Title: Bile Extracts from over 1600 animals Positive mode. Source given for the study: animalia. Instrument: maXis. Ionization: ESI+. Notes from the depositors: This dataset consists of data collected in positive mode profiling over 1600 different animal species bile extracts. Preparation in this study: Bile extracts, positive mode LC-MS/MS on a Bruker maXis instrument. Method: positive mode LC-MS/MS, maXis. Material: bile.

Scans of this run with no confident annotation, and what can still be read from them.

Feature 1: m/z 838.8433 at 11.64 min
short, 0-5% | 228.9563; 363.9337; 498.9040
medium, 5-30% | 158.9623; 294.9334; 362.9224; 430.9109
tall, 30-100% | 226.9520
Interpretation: Probably not a sample metabolite as such: salt cluster ion, C12H8O20F6Na11+.

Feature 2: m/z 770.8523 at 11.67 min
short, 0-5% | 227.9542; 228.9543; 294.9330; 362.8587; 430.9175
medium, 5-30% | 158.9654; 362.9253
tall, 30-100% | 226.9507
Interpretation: Probably not a sample metabolite as such: salt cluster ion, C11H7O18F6Na10+.

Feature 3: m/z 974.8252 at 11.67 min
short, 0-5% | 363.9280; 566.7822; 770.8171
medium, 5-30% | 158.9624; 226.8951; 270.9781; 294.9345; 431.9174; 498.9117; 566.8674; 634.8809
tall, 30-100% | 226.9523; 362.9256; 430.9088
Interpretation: Best ion formula, uncertain: C63H108NO6+. This scan alone may not settle the call. Some main peaks are unassigned, so the spectrum may be mixed.

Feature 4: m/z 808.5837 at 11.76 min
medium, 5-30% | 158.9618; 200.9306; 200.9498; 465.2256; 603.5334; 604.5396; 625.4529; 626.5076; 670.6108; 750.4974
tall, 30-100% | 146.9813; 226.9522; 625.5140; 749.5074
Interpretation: Tentatively the lipid PC O-36:3;O (C44H84NO8P, [M+Na]+).
Annotated peaks: 146.9813: C2H5NaO4P+ | 670.6108: C42H81NNaO3+ (loss of C2H3O5P) | 749.5074: C41H75NaO8P+ (loss of C3H9N) | 750.4974: C40H74NNaO8P+ (loss of C4H10)

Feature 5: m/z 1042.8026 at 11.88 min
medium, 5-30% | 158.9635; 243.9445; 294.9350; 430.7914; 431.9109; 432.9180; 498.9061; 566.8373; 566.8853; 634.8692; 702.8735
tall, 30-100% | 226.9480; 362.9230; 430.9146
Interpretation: Probably not a sample metabolite as such: salt cluster ion, C15H13O28F3Na15+.

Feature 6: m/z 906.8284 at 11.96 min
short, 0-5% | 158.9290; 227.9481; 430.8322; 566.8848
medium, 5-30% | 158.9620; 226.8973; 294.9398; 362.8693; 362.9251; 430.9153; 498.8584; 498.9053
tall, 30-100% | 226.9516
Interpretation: Probably not a sample metabolite as such: salt cluster ion, C13H13O26Na14+.

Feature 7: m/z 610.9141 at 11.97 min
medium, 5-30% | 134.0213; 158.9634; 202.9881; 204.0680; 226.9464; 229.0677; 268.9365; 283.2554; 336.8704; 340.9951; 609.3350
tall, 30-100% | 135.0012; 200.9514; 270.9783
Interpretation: Likely inorganic or metal-containing ion. This scan alone may not settle the call.

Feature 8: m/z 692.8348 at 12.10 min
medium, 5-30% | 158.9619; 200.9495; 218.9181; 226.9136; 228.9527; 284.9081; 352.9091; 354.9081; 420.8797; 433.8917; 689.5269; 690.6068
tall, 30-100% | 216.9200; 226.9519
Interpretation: Likely inorganic or metal-containing ion.

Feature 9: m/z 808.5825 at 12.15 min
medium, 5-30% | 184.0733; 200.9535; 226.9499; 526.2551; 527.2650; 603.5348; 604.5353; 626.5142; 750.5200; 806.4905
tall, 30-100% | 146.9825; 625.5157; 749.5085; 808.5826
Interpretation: Composition C44H84NNaO8P+; not identified further.
Annotated peaks: 146.9825: C2H5NaO4P+ | 526.2551: C24H42NNaO8P+ | 749.5085: C41H75NaO8P+ (loss of C3H9N) | 808.5826: C44H84NNaO8P+ precursor

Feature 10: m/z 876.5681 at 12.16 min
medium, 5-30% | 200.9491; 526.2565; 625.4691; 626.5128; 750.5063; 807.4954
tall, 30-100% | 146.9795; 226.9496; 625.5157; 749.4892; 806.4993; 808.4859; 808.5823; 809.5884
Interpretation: Best ion formula, uncertain: C47H84NNaO10P+. This ion alone may not settle the call.
Annotated peaks: 806.4993: C42H74NNaO10P+ (loss of C5H10)

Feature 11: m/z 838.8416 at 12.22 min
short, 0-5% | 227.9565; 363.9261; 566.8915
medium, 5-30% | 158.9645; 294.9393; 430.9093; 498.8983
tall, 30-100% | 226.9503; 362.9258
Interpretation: Probably not a sample metabolite as such: salt cluster ion, C12H8O20F6Na11+.

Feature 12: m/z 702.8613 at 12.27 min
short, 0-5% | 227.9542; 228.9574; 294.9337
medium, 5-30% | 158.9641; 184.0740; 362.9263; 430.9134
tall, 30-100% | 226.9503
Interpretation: Probably not a sample metabolite as such: salt cluster ion, C7H14O21P2Na9+. This scan alone may not settle the call.

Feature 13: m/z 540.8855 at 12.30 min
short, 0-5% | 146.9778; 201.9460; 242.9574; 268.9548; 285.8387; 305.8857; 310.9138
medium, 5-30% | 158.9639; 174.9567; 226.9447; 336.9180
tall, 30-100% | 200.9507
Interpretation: Likely inorganic or metal-containing ion.
